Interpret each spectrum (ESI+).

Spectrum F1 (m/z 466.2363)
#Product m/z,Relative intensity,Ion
86.097,170,C5H12N+
108.082,171,C7H10N+
112.076,186,C6H10NO+
124.113,174,C8H14N+
150.094,238,
166.087,181,C9H12NO2+
168.102,840,C9H14NO2+
169.134,238,C9H17N2O+
174.056,164,C10H8NO2+
180.103,219,C10H14NO2+
181.134,707,C10H17N2O+
225.161,999,C12H21N2O2+
273.161,210,C16H21N2O2+
279.171,229,C15H23N2O3+
Identity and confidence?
Ion C23H36N3O5S+, likely [M+H]+ of C23H35N3O5S; structure open. A better scan would help confirm this. Confidence 0.82. RT 4.8 min.

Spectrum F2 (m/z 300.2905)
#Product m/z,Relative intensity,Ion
62.061,100,C2H8NO+
67.056,120,
69.072,90,
81.071,138,C6H9+
85.103,139,
93.070,93,C7H9+
95.087,335,C7H11+
109.104,117,
113.063,69,
121.101,85,C9H13+
123.083,88,
282.280,999,C18H36NO+
283.263,459,C18H35O2+
284.282,85,
Annotation?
Tentatively Palmitoylethanolamide, CCCCCCCCCCCCCCCC(=O)NCCO or a related isomer (C18H37NO2, [M+H]+). Likely class: Organonitrogen compounds. Confidence 0.63. RT 7.5 min.
Possible structures for C18H37NO2 [M+H]+ (probability): Palmitoylethanolamide, CCCCCCCCCCCCCCCC(=O)NCCO 0.63; N-(3-hydroxypropyl)pentadecanamide, CCCCCCCCCCCCCCC(=O)NCCCO 0.15; N-(2-hydroxypropyl)pentadecanamide, CCCCCCCCCCCCCCC(=O)NCC(C)O 0.08; not listed 0.14

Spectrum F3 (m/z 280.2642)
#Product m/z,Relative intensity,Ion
69.070,217,C5H9+
81.071,685,C6H9+
83.086,339,C6H11+
91.055,253,C7H7+
93.071,333,C7H9+
95.086,999,C7H11+
105.070,326,C8H9+
107.085,231,C8H11+
109.102,631,C8H13+
119.086,327,C9H11+
121.101,224,C9H13+
123.117,311,C9H15+
133.102,456,C10H13+
147.117,246,C11H15+
Best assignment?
Tentatively the lipid FA 18:2 amide (C18H33NO, [M+H]+). Confidence 0.65. RT 7.5 min.

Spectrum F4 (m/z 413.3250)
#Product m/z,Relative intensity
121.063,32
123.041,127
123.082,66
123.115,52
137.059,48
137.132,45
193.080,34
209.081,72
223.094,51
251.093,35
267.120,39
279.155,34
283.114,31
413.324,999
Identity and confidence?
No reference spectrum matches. Formula: undetermined. Fragments with one fitting formula: 123.082 C8H11O+. RT 8.1 min.

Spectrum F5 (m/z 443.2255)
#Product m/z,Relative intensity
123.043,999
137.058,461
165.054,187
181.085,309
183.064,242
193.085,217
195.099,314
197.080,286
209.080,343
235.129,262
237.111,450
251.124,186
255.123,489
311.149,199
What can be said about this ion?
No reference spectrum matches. Formula: undetermined. RT 9.5 min.

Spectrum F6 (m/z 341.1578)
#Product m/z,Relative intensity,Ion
123.042,388,C5H8NaO2+
137.059,174,
138.065,153,
181.084,234,C8H14NaO3+
183.063,435,C7H12NaO4+
193.084,170,C9H14NaO3+
195.100,106,C9H16NaO3+
197.080,200,C8H14NaO4+
209.079,999,C9H14NaO4+
211.097,222,
223.095,150,C10H16NaO4+
255.121,399,C11H20NaO5+
339.141,117,
341.160,113,precursor
Identity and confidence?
Ion formula probably C15H26NaO7+. This spectrum alone may not be enough to confirm it. Confidence 0.69. RT 11.6 min.

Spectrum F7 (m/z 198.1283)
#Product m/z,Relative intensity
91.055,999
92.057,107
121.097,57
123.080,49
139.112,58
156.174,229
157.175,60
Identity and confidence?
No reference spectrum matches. Ranked ion formulas (unconfirmed): C14H16N+ 0.44. Fragments with one fitting formula: 121.097 C4H13N2O2+, 91.055 C7H7+. Possible markers: 91.055 (benzyl or tropylium). RT 12.1 min.

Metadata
Sample origin: Mus musculus
Acquired on: maXis
Preparation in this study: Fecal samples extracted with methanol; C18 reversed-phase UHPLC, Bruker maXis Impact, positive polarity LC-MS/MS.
Sample: material: feces; method: C18 RP-UHPLC, positive mode, maXis Impact; extract: methanol
Title: SEED Mouse Fecal
Accession: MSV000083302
